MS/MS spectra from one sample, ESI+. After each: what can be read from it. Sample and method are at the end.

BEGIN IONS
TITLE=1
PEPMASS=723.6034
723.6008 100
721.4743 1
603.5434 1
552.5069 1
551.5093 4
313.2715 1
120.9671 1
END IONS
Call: Tentative composition C44H80N2NaO4+. Another ion of the same compound would help confirm this. Observed at 9.6 min.

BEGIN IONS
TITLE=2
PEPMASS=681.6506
664.6420 5
663.6404 7 C42H83N2O3+ (H2O lost)
647.6346 8
646.6328 42
645.6289 93 C42H81N2O2+ (2 H2O lost)
383.3910 3
382.3880 28
381.3835 100 C24H49N2O+
365.3604 5
364.3573 25 C24H46NO+
117.1384 3
100.1113 5 C6H14N+
END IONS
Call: Tentatively CCCCCCC(O)CCCCCCCCCCC(=O)NCCCCCCNC(=O)CCCCCCCCCCC(O)CCCCCC or a related isomer (C42H84N2O4, [M+H]+). Estimated probability 0.51. Observed at 9.6 min.
Candidates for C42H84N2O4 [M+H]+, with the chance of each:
CCCCCCC(O)CCCCCCCCCCC(=O)NCCCCCCNC(=O)CCCCCCCCCCC(O)CCCCCC 51%
CCCCCCCCC(O)CCCCCCCCC(=O)NCCCCCCNC(=O)CCCCCCCCC(O)CCCCCCCC 4%
not listed 45%

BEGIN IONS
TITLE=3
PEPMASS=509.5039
509.5054 4 precursor
327.3337 5
318.7960 3
311.3159 6
310.3119 20 C20H40NO+
309.3248 4
299.3058 15 C18H39N2O+
283.2828 14
282.2794 100 C18H36NO+
281.2961 10 C18H37N2+
271.2738 15 C16H35N2O+
256.2548 4
255.2505 22
254.2481 99 C16H32NO+
253.2617 11
243.2437 5 C14H31N2O+
227.2241 4
226.2144 26
END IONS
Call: Tentatively N-[2-(tetradecanoylamino)ethyl]hexadecanamide, CCCCCCCCCCCCCCCC(=O)NCCNC(=O)CCCCCCCCCCCCC or a related isomer (C32H64N2O2, [M+H]+). Estimated probability 0.50. Observed at 11.2 min.
Candidates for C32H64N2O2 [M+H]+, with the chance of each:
N-[2-(tetradecanoylamino)ethyl]hexadecanamide, CCCCCCCCCCCCCCCC(=O)NCCNC(=O)CCCCCCCCCCCCC 50%
not listed 50%

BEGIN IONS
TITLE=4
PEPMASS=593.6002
593.6002 8 precursor
338.3392 2
328.3426 6
327.3359 30
311.3135 18
310.3108 100 C20H40NO+
309.3277 11 C20H41N2+
282.2728 4
173.9869 3
END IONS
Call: Tentatively CCCCCCCCCCCCCCCCCC(=O)NCCNC(=O)CCCCCCCCCCCCCCCCC or a related isomer (C38H76N2O2, [M+H]+). Estimated probability 0.68. Observed at 11.9 min.
Candidates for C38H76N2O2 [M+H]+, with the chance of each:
CCCCCCCCCCCCCCCCCC(=O)NCCNC(=O)CCCCCCCCCCCCCCCCC 68%
not listed 32%

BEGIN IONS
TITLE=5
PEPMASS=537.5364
537.5358 3 precursor
300.3090 5
299.3055 21 C18H39N2O+
283.2829 21
282.2793 100 C18H36NO+
281.2948 14 C18H37N2+
END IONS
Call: Tentatively N-[2-(hexadecanoylamino)ethyl]hexadecanamide, CCCCCCCCCCCCCCCC(=O)NCCNC(=O)CCCCCCCCCCCCCCC or a related isomer (C34H68N2O2, [M+H]+). Estimated probability 0.68. Observed at 12.0 min.
Candidates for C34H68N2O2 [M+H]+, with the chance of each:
N-[2-(hexadecanoylamino)ethyl]hexadecanamide, CCCCCCCCCCCCCCCC(=O)NCCNC(=O)CCCCCCCCCCCCCCC 68%
not listed 32%

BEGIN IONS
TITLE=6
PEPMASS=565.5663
565.5659 12 precursor
327.3373 27 C20H43N2O+
311.3132 25
310.3110 94 C20H40NO+
309.3270 10 C20H41N2+
300.3065 8
299.3041 20
284.2867 5
283.2831 20
282.2788 100 C18H36NO+
281.2985 13
END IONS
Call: Tentatively N-[2-(hexadecanoylamino)ethyl]octadecanamide, CCCCCCCCCCCCCCCCCC(=O)NCCNC(=O)CCCCCCCCCCCCCCC or a related isomer (C36H72N2O2, [M+H]+). Estimated probability 0.52. Observed at 13.1 min.
Candidates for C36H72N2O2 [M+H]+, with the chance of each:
N-[2-(hexadecanoylamino)ethyl]octadecanamide, CCCCCCCCCCCCCCCCCC(=O)NCCNC(=O)CCCCCCCCCCCCCCC 43%
not listed 57%

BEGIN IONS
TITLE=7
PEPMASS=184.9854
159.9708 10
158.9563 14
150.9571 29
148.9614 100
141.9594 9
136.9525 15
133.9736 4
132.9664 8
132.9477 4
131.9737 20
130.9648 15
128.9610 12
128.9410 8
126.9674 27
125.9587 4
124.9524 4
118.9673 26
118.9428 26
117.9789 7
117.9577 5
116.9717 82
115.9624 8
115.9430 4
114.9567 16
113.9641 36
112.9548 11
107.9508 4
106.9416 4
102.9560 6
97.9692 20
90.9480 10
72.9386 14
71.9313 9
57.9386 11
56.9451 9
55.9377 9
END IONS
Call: Likely inorganic or metal-containing ion. Estimated probability 0.80. Observed at 13.3 min.

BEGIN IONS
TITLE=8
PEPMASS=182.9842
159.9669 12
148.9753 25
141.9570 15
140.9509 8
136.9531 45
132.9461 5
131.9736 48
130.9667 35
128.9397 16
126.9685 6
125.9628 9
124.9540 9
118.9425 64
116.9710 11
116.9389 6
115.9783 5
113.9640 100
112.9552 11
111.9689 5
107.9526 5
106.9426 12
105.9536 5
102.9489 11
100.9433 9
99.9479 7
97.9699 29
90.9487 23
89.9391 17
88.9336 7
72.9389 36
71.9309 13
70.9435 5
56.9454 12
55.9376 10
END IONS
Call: Likely inorganic or metal-containing ion. Estimated probability 0.80. Observed at 13.5 min.

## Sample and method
Source given for the study: food metagenome
Acquired on: maXis
Preparation in this study: Standard ethanol extraction of food; C18 reversed-phase UHPLC; Bruker maXis Impact qTOF, positive polarity LC-MS/MS.
Extract: ethanol
Material: Ham (meat part)
Method: C18 UHPLC, positive mode, maXis Impact
Dataset: GFOP - Food - plate25 complex mixed
